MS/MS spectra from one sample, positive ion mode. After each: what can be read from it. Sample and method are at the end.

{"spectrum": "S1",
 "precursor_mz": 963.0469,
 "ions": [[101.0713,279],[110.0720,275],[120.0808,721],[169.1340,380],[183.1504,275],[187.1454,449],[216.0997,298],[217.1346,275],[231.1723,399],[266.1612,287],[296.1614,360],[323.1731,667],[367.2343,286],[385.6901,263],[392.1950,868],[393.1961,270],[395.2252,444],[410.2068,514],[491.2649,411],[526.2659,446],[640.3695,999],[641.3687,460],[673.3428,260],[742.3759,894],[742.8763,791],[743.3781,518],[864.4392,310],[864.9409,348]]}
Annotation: By mass alone: 169.1340 C9H17N2O+, 120.0808 C8H10N+, 101.0713 C4H9N2O+. Possible markers: 120.0808 (phenylalanine immonium). Formula: undetermined. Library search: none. RT = 309 s

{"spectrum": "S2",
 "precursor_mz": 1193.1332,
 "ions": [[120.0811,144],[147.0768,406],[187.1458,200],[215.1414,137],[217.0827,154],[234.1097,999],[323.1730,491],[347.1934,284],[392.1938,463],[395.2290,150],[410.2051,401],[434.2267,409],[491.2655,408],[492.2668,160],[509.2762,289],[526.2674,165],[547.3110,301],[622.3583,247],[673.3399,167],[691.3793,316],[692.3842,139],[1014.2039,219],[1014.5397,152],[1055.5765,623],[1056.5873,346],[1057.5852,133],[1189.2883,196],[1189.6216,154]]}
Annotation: By mass alone: 120.0811 C8H10N+. Formula: undetermined. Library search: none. RT = 310 s

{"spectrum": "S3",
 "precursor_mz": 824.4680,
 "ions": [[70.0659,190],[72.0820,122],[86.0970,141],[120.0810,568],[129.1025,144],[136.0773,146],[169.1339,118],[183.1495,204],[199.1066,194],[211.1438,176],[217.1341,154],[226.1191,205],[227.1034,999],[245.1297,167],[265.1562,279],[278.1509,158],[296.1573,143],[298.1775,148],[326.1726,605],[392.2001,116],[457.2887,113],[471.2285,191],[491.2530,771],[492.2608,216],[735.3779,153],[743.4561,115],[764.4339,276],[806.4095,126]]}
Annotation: By mass alone: 169.1339 C9H17N2O+, 120.0810 C8H10N+, 86.0970 C5H12N+, 70.0659 C4H8N+. Possible markers: 120.0810 (phenylalanine immonium), 70.0659 (proline immonium). Formula: undetermined. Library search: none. RT = 311 s

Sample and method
Source given for the study: food fermentation metagenome
MS platform: maXis
Study design: Untargeted metabolomics of a wide range of commercial cheeses from the Global FoodOmics project, extracted with ethanol. The design compares cheese types and styles, with blanks and standards as controls.
Preparation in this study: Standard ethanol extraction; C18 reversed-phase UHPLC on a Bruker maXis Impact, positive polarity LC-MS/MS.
This injection: extract: ethanol; food category: Cheese_blend_of_milks_soft_bloomy; method: C18 RP-UHPLC, positive, maXis Impact; material: bloomy cheese
Dataset: GFOP - Food - Plate7 cheese
